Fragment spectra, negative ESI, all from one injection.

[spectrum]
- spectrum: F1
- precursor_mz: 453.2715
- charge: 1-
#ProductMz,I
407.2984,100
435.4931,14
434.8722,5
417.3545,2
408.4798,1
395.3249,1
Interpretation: Formula candidates: C23H41N4OS2- (score 0.17, explains 52%). It comes off at 6047 s. CE 35.

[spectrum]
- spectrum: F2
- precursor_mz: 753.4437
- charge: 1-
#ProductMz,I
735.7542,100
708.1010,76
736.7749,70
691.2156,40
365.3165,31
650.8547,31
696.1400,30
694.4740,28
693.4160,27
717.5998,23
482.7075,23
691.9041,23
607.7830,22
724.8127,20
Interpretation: Tentative composition C40H65O13-. This scan alone may not settle the call. Some main peaks are unassigned, so the spectrum may be mixed. It comes off at 6029 s. CE 35.

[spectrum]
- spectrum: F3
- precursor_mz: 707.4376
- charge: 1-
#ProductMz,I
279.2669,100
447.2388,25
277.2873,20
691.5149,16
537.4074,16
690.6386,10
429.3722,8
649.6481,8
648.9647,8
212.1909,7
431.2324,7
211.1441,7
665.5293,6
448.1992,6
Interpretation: Tentative composition C39H63O11-. Another ion of the same compound would help confirm this. It comes off at 6044 s. CE 35.

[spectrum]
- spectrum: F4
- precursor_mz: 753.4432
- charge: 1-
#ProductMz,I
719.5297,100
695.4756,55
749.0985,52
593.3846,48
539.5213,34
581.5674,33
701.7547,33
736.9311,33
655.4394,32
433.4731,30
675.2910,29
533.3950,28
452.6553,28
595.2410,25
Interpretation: Tentative composition C40H65O13-. Some main peaks are unassigned, so the spectrum may be mixed. It comes off at 6036 s. CE 35.

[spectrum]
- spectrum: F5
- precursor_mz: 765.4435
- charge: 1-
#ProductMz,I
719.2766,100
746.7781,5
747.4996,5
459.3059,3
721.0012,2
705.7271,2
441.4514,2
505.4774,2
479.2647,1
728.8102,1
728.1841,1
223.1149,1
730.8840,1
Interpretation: Tentative composition C41H65O13-. This scan alone may not settle the call. Some main peaks are unassigned, so the spectrum may be mixed. It comes off at 6046 s. CE 35.

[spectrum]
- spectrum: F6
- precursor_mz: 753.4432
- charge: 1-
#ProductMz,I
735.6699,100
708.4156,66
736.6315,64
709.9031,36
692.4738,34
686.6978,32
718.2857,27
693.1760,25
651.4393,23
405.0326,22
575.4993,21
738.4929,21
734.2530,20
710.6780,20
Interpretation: Tentative composition C40H65O13-. Some main peaks are unassigned, so the spectrum may be mixed. It comes off at 6030 s. CE 35.

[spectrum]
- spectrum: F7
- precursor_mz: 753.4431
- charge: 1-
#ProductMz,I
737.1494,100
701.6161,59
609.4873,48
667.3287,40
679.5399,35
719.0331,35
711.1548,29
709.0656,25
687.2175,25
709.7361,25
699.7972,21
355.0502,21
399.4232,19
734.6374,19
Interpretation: Tentative composition C40H65O13-. Some main peaks are unassigned, so the spectrum may be mixed. It comes off at 6038 s. CE 35.

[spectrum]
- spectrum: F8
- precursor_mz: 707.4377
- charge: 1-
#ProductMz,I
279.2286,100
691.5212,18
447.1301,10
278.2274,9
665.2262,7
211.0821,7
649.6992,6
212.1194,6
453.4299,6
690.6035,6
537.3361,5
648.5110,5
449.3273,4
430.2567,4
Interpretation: Tentative composition C39H63O11-. Another ion of the same compound would help confirm this. Some main peaks are unassigned, so the spectrum may be mixed. It comes off at 6039 s. CE 35.

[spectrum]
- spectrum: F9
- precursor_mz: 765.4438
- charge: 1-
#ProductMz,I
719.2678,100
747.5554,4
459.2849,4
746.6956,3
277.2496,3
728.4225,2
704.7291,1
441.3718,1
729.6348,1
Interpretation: Tentative composition C41H65O13-. This scan alone may not settle the call. Some main peaks are unassigned, so the spectrum may be mixed. It comes off at 6048 s. CE 35.

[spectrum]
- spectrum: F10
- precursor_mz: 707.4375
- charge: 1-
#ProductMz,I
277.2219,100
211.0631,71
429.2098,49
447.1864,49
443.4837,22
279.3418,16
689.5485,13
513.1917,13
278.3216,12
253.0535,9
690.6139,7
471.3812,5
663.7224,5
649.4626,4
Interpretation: Tentative composition C39H63O11-. Another ion of the same compound would help confirm this. Some main peaks are unassigned, so the spectrum may be mixed. It comes off at 6031 s. CE 35.

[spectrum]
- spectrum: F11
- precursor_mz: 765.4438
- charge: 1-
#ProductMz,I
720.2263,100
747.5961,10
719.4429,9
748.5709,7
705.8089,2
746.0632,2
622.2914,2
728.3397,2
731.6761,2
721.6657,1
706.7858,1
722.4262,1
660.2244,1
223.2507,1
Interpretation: Tentative composition C41H65O13-. This scan alone may not settle the call. Some main peaks are unassigned, so the spectrum may be mixed. It comes off at 6049 s. CE 35.

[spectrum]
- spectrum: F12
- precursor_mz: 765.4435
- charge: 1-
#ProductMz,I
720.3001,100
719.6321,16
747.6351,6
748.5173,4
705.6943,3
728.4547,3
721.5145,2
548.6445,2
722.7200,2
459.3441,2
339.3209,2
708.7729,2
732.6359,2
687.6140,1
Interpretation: Tentative composition C41H65O13-. This scan alone may not settle the call. Some main peaks are unassigned, so the spectrum may be mixed. It comes off at 6051 s. CE 35.

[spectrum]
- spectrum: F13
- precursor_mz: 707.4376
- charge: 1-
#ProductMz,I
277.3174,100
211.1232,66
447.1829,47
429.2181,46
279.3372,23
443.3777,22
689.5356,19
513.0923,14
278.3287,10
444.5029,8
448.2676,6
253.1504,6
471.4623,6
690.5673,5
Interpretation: Tentative composition C39H63O11-. Another ion of the same compound would help confirm this. Some main peaks are unassigned, so the spectrum may be mixed. It comes off at 6029 s. CE 35.

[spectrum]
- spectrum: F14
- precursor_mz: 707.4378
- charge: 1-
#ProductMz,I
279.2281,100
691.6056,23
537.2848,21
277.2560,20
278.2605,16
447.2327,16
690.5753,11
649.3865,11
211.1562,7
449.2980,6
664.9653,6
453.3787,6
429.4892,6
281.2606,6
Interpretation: Tentative composition C39H63O11-. Another ion of the same compound would help confirm this. Some main peaks are unassigned, so the spectrum may be mixed. It comes off at 6042 s. CE 35.

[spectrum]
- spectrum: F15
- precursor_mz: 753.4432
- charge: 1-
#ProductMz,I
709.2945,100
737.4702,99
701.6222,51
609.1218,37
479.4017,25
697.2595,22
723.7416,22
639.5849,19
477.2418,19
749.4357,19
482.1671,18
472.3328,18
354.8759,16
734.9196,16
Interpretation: Tentative composition C40H65O13-. This scan alone may not settle the call. Some main peaks are unassigned, so the spectrum may be mixed. It comes off at 6041 s. CE 35.

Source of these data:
Listed for the study as a whole: Petroselinum crispum, blank sample
Acquired on: LTQ-FT (Thermo Fisher Scientific)
Sample: organism: Petroselinum crispum; cultivar: Paramount; treatment: greenhouse grown, 34S labeled
Dataset: LC-MS analysis of parsley
